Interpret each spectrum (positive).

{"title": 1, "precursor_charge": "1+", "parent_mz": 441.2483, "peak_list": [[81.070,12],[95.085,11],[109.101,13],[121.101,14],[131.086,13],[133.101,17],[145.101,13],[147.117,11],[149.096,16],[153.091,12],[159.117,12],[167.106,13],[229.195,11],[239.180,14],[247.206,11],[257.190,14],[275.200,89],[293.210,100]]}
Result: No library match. Tentative formulas, best first: C23H37O8+ 0.83. Under C23H37O8+: main product ions: 293.210 C18H29O3+, 275.200 C18H27O2+, 257.190 C18H25O+, 247.206 C17H27O+, 239.180 C18H23+, 229.195 C17H25+, 167.106 C10H15O2+, 159.117 C12H15+, 153.091 C9H13O2+, 149.096 C10H13O+, 147.117 C11H15+, 145.101 C11H13+, 133.101 C10H13+, 131.086 C10H11+, 121.101 C9H13+, 109.101 C8H13+, 95.085 C7H11+, 81.070 C6H9+. tR 618 s.

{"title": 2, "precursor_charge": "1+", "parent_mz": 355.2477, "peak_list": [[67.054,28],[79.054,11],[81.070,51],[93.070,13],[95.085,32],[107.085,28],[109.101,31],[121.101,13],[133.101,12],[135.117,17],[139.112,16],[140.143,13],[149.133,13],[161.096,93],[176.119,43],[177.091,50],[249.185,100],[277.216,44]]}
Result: C20H35O5+; most likely C20H34O5 as [M+H]+. No structure assigned. Confidence 0.74. tR 645 s.
Fragment ions: m/z 67.054 C5H7+ | m/z 79.054 C6H7+ | m/z 81.070 C6H9+ | m/z 93.070 C7H9+ | m/z 95.085 C7H11+ | m/z 107.085 C8H11+ | m/z 109.101 C8H13+ | m/z 121.101 C9H13+ | m/z 133.101 C10H13+ | m/z 135.117 C10H15+ | m/z 139.112 C9H15O+ | m/z 149.133 C11H17+ | m/z 161.096 C11H13O+ | m/z 176.119 C12H16O+• | m/z 177.091 C11H13O2+ | m/z 249.185 C16H25O2+ | m/z 277.216 C18H29O2+

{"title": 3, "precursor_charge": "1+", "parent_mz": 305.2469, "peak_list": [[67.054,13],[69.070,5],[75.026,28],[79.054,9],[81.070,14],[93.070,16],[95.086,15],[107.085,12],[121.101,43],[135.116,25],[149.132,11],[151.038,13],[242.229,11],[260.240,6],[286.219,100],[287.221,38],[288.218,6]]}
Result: Ion formula probably C20H33O2+. tR 638 s.

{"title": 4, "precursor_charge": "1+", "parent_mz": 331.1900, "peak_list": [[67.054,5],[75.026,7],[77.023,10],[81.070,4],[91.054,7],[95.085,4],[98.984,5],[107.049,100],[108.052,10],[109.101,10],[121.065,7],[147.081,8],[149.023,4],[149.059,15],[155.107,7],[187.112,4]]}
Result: C20H27O4+; most likely C20H26O4 as [M+H]+. No structure assigned. Confidence 0.84. tR 656 s.
Structure candidates for C20H26O4 [M+H]+, most likely first: CC(=O)OCC12COC3c4ccccc4OC(C)(CC1C)C3C2C: 0.39 | other: 0.61
Fragment ions: m/z 67.054 C5H7+ | m/z 77.023 C2H5O3+ | m/z 81.070 C6H9+ | m/z 91.054 C7H7+ | m/z 95.085 C7H11+ | m/z 107.049 C7H7O+ | m/z 109.101 C8H13+ | m/z 121.065 C8H9O+ | m/z 147.081 C10H11O+ | m/z 149.023 C8H5O3+ | m/z 149.059 C9H9O2+ | m/z 155.107 C9H15O2+ | m/z 187.112 C13H15O+

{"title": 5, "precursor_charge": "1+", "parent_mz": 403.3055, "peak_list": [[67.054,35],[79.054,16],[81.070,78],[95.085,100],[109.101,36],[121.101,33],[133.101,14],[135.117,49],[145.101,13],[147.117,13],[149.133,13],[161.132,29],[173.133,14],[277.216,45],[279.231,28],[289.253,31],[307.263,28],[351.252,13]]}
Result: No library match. Tentative formulas, best first: C22H43O6+ 0.65. Top candidate: [M+H]+ of C22H42O6. Under C22H43O6+: fragments: 351.252 C21H35O4+, 307.263 C20H35O2+, 289.253 C20H33O+, 173.133 C13H17+, 161.132 C12H17+, 149.133 C11H17+, 147.117 C11H15+, 145.101 C11H13+, 135.117 C10H15+, 133.101 C10H13+, 121.101 C9H13+, 109.101 C8H13+, 95.085 C7H11+, 81.070 C6H9+, 79.054 C6H7+, 67.054 C5H7+. tR 639 s.

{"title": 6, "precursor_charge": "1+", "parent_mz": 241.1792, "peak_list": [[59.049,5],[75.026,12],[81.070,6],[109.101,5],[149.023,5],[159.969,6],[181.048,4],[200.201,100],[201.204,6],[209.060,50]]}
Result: Ion formula probably C14H25O3+. This ion alone may not settle the call. Some main peaks are unassigned, so the spectrum may be mixed. tR 625 s.

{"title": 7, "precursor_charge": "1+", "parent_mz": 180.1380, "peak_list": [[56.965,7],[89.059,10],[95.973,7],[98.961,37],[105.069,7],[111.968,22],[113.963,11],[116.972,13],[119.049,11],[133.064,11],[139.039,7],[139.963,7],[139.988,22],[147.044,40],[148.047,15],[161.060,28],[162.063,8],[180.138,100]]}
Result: Ion formula probably C11H18NO+. Some main peaks are unassigned, so the spectrum may be mixed. tR 638 s.

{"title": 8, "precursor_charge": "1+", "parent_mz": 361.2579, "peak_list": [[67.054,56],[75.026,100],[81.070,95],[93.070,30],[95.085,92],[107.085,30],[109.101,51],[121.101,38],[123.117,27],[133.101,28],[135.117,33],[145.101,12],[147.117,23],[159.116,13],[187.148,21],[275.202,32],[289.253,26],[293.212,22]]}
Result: C19H37O6+; most likely C19H36O6 as [M+H]+. No structure assigned. Confidence 0.94. tR 618 s.
Fragment ions: m/z 67.054 C5H7+ | m/z 81.070 C6H9+ | m/z 93.070 C7H9+ | m/z 95.085 C7H11+ | m/z 107.085 C8H11+ | m/z 109.101 C8H13+ | m/z 121.101 C9H13+ | m/z 123.117 C9H15+ | m/z 133.101 C10H13+ | m/z 135.117 C10H15+ | m/z 145.101 C11H13+ | m/z 147.117 C11H15+ | m/z 159.116 C12H15+ | m/z 187.148 C14H19+ | m/z 275.202 C18H27O2+ | m/z 293.212 C18H29O3+

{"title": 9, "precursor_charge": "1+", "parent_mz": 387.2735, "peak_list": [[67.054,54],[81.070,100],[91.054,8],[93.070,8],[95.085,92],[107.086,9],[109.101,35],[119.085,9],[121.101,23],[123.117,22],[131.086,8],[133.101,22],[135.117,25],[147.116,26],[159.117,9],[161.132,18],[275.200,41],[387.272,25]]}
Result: C21H39O6+; most likely C21H38O6 as [M+H]+. No structure assigned. Confidence 0.81. tR 634 s.
Fragment ions: m/z 67.054 C5H7+ | m/z 81.070 C6H9+ | m/z 91.054 C7H7+ | m/z 93.070 C7H9+ | m/z 95.085 C7H11+ | m/z 107.086 C8H11+ | m/z 109.101 C8H13+ | m/z 119.085 C9H11+ | m/z 121.101 C9H13+ | m/z 123.117 C9H15+ | m/z 131.086 C10H11+ | m/z 133.101 C10H13+ | m/z 135.117 C10H15+ | m/z 147.116 C11H15+ | m/z 159.117 C12H15+ | m/z 161.132 C12H17+ | m/z 275.200 C18H27O2+ | m/z 387.272 precursor

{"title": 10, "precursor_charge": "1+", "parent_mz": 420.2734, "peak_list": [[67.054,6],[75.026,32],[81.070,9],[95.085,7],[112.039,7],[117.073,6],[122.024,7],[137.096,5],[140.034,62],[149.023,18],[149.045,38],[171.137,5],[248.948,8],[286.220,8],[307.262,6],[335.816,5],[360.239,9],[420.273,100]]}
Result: Ion formula probably C24H38NO5+. Confidence 0.61. tR 642 s.
Fragment ions: m/z 67.054 C5H7+ | m/z 81.070 C6H9+ | m/z 95.085 C7H11+ | m/z 112.039 C5H6NO2+ | m/z 122.024 C6H4NO2+ | m/z 137.096 C9H13O+ | m/z 140.034 C6H6NO3+ | m/z 149.023 C8H5O3+ | m/z 149.045 C5H9O5+ | m/z 171.137 C10H19O2+ | m/z 307.262 C20H35O2+ | m/z 420.273 precursor

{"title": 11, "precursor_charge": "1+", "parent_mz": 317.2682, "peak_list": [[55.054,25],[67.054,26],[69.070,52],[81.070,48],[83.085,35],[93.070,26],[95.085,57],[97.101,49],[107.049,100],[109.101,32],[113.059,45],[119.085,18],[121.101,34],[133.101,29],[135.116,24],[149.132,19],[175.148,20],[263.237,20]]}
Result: Likely 9,10-Dihydroxystearic acid, CCCCCCCCC(O)C(O)CCCCCCCC(=O)O or a close isomer (C18H36O4, [M+H]+). Confidence 0.81. tR 621 s.
Fragment ions: m/z 55.054 C4H7+ | m/z 67.054 C5H7+ | m/z 69.070 C5H9+ | m/z 81.070 C6H9+ | m/z 83.085 C6H11+ | m/z 93.070 C7H9+ | m/z 95.085 C7H11+ | m/z 97.101 C7H13+ | m/z 107.049 C7H7O+ | m/z 109.101 C8H13+ | m/z 113.059 C6H9O2+ | m/z 119.085 C9H11+ | m/z 121.101 C9H13+ | m/z 133.101 C10H13+ | m/z 135.116 C10H15+ | m/z 149.132 C11H17+ | m/z 263.237 C18H31O+

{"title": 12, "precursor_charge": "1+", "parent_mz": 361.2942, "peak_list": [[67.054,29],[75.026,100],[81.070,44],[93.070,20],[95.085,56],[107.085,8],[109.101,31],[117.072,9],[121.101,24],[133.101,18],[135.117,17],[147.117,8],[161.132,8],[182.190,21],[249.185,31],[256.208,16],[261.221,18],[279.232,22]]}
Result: C20H41O5+; most likely C20H40O5 as [M+H]+. No structure assigned. A better scan would help confirm this. Confidence 0.88. tR 623 s.
Fragment ions: m/z 67.054 C5H7+ | m/z 81.070 C6H9+ | m/z 93.070 C7H9+ | m/z 95.085 C7H11+ | m/z 107.085 C8H11+ | m/z 109.101 C8H13+ | m/z 121.101 C9H13+ | m/z 133.101 C10H13+ | m/z 135.117 C10H15+ | m/z 147.117 C11H15+ | m/z 161.132 C12H17+ | m/z 261.221 C18H29O+ | m/z 279.232 C18H31O2+

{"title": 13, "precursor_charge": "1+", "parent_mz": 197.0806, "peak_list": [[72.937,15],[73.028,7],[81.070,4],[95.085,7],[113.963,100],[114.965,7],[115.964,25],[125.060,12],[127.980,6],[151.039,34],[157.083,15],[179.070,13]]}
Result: C10H13O4+; most likely C10H12O4 as [M+H]+. No structure assigned. Some main peaks are unassigned, so the spectrum may be mixed. tR 629 s.

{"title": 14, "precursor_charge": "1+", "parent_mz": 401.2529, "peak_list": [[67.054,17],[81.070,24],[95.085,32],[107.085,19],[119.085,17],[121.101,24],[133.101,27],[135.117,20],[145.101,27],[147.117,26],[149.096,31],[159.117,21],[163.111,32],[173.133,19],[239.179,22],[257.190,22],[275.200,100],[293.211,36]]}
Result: Ion formula probably C21H37O7+. Confidence 0.59. tR 630 s.
Fragment ions: m/z 67.054 C5H7+ | m/z 81.070 C6H9+ | m/z 95.085 C7H11+ | m/z 107.085 C8H11+ | m/z 119.085 C9H11+ | m/z 121.101 C9H13+ | m/z 133.101 C10H13+ | m/z 135.117 C10H15+ | m/z 145.101 C11H13+ | m/z 147.117 C11H15+ | m/z 149.096 C10H13O+ | m/z 159.117 C12H15+ | m/z 163.111 C11H15O+ | m/z 173.133 C13H17+ | m/z 239.179 C18H23+ | m/z 257.190 C18H25O+ | m/z 275.200 C18H27O2+ | m/z 293.211 C18H29O3+

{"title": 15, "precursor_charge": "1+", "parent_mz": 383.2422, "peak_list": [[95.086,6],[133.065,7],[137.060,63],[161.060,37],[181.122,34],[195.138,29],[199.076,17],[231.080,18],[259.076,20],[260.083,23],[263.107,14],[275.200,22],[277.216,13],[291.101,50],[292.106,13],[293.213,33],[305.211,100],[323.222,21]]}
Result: C21H35O6+; most likely C21H34O6 as [M+H]+. No structure assigned. Confidence 0.78. tR 626 s.
Fragment ions: m/z 95.086 C7H11+ | m/z 133.065 C9H9O+ | m/z 137.060 C8H9O2+ | m/z 161.060 C10H9O2+ | m/z 181.122 C11H17O2+ | m/z 195.138 C12H19O2+ | m/z 199.076 C13H11O2+ | m/z 275.200 C18H27O2+ | m/z 277.216 C18H29O2+ | m/z 305.211 C19H29O3+ | m/z 323.222 C19H31O4+

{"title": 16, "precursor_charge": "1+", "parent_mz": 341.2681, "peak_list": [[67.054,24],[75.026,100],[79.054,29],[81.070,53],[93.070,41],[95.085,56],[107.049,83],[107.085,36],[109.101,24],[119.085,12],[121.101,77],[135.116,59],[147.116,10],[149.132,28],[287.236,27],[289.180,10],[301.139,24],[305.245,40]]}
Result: C20H37O4+; most likely C20H36O4 as [M+H]+. No structure assigned. Confidence 0.84. tR 636 s.
Fragment ions: m/z 67.054 C5H7+ | m/z 79.054 C6H7+ | m/z 81.070 C6H9+ | m/z 93.070 C7H9+ | m/z 95.085 C7H11+ | m/z 107.049 C7H7O+ | m/z 107.085 C8H11+ | m/z 109.101 C8H13+ | m/z 119.085 C9H11+ | m/z 121.101 C9H13+ | m/z 135.116 C10H15+ | m/z 147.116 C11H15+ | m/z 149.132 C11H17+ | m/z 287.236 C20H31O+

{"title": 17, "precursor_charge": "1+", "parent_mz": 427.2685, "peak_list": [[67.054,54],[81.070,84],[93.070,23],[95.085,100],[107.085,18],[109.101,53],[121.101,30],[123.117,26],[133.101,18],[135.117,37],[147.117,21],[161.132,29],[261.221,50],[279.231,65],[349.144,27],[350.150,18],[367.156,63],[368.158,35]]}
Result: Ion formula probably C23H39O7+. Confidence 0.58. tR 620 s.
Structure candidates for C23H38O7 [M+H]+, most likely first: CCC=CCC=CCC=CCCCCCCCC(=O)OC1(O)OCC(O)C(O)C1O (in silico): 0.13 | other: 0.87
Fragment ions: m/z 67.054 C5H7+ | m/z 81.070 C6H9+ | m/z 93.070 C7H9+ | m/z 95.085 C7H11+ | m/z 107.085 C8H11+ | m/z 109.101 C8H13+ | m/z 121.101 C9H13+ | m/z 123.117 C9H15+ | m/z 133.101 C10H13+ | m/z 135.117 C10H15+ | m/z 147.117 C11H15+ | m/z 161.132 C12H17+ | m/z 261.221 C18H29O+ | m/z 279.231 C18H31O2+

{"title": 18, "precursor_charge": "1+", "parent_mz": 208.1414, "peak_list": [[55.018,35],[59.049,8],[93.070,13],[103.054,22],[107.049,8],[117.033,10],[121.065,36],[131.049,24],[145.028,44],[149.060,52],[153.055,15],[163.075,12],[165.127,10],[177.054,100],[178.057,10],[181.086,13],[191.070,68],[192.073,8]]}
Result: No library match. Formula: undetermined. Fragments with one fitting formula: 59.049 C3H7O+, 55.018 C3H3O+. tR 665 s.

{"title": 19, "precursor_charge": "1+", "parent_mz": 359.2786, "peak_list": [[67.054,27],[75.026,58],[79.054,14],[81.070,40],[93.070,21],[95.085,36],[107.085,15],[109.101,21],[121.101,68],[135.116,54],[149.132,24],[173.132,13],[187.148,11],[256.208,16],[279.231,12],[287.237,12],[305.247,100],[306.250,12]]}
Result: Tentatively 13,14-dihydro Prostaglandin F1-alpha, CCCCCC(O)CCC1C(O)CC(O)C1CCCCCCC(=O)O (C20H38O5, [M+H]+). Confidence 0.50. tR 636 s.
Structure candidates for C20H38O5 [M+H]+, most likely first: 13,14-dihydro Prostaglandin F1-alpha, CCCCCC(O)CCC1C(O)CC(O)C1CCCCCCC(=O)O: 0.50 | CCCCCC(O)CCC1C(CCCCCCC(=O)O)CC(O)C1O: 0.07 | CCCCCCCC(O)C1C(O)CC(O)C1CCCCCCC(=O)O: 0.04 | other: 0.39
Fragment ions: m/z 67.054 C5H7+ | m/z 79.054 C6H7+ | m/z 81.070 C6H9+ | m/z 93.070 C7H9+ | m/z 95.085 C7H11+ | m/z 107.085 C8H11+ | m/z 109.101 C8H13+ | m/z 121.101 C9H13+ | m/z 135.116 C10H15+ | m/z 149.132 C11H17+ | m/z 173.132 C13H17+ | m/z 187.148 C14H19+ | m/z 279.231 C18H31O2+ | m/z 287.237 C20H31O+ | m/z 305.247 C20H33O2+

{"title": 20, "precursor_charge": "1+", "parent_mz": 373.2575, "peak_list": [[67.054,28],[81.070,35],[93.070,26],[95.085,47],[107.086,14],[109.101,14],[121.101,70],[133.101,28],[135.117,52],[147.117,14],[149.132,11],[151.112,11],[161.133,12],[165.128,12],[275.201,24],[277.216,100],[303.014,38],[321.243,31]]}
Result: Ion formula probably C20H37O6+. Confidence 0.61. tR 642 s.
Fragment ions: m/z 67.054 C5H7+ | m/z 81.070 C6H9+ | m/z 93.070 C7H9+ | m/z 95.085 C7H11+ | m/z 107.086 C8H11+ | m/z 109.101 C8H13+ | m/z 121.101 C9H13+ | m/z 133.101 C10H13+ | m/z 135.117 C10H15+ | m/z 147.117 C11H15+ | m/z 149.132 C11H17+ | m/z 151.112 C10H15O+ | m/z 161.133 C12H17+ | m/z 165.128 C11H17O+ | m/z 275.201 C18H27O2+ | m/z 277.216 C18H29O2+

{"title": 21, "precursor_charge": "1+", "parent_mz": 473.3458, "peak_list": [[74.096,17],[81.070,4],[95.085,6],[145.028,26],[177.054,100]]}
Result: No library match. Formula: undetermined. Fragments with one fitting formula: 95.085 C7H11+, 74.096 C4H12N+. tR 657 s.

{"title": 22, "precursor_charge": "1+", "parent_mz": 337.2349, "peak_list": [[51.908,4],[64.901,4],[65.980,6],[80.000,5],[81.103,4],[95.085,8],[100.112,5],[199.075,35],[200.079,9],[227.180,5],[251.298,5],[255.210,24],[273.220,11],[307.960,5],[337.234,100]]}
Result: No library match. Formula: undetermined. Fragments with one fitting formula: 100.112 C6H14N+, 95.085 C7H11+. tR 630 s.

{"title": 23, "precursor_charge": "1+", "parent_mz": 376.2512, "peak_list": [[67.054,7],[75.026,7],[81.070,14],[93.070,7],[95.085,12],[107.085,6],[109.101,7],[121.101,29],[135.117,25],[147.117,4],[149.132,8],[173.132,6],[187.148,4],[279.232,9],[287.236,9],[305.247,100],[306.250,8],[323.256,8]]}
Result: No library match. Formula: undetermined. Fragments with one fitting formula: 173.132 C13H17+, 149.132 C11H17+, 135.117 C10H15+, 121.101 C9H13+, 109.101 C8H13+, 107.085 C8H11+, 95.085 C7H11+, 93.070 C7H9+, 81.070 C6H9+, 67.054 C5H7+. tR 637 s.

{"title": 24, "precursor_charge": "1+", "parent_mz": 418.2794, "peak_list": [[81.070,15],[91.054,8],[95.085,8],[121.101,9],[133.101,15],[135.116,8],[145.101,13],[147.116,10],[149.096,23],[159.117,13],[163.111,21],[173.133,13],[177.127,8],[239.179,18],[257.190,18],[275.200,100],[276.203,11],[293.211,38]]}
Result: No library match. Tentative formulas, best first: C21H40NO7+ 0.82. Under C21H40NO7+: main product ions: 293.211 C18H29O3+, 275.200 C18H27O2+, 257.190 C18H25O+, 239.179 C18H23+, 177.127 C12H17O+, 173.133 C13H17+, 163.111 C11H15O+, 159.117 C12H15+, 149.096 C10H13O+, 147.116 C11H15+, 145.101 C11H13+, 135.116 C10H15+, 133.101 C10H13+, 121.101 C9H13+, 95.085 C7H11+, 91.054 C7H7+, 81.070 C6H9+. tR 630 s.

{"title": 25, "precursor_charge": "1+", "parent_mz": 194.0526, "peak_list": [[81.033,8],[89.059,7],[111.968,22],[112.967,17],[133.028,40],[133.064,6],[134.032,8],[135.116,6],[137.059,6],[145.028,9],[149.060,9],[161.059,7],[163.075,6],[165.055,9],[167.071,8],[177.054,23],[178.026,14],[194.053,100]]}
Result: Probably not a sample metabolite as such: calcium adduct ion, CaC5H16NO2S+. Confidence 0.52. tR 641 s.

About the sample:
The study covers: Aspergillaceae sp., Meruliaceae sp.
Acquired on: Q Exactive Plus
Study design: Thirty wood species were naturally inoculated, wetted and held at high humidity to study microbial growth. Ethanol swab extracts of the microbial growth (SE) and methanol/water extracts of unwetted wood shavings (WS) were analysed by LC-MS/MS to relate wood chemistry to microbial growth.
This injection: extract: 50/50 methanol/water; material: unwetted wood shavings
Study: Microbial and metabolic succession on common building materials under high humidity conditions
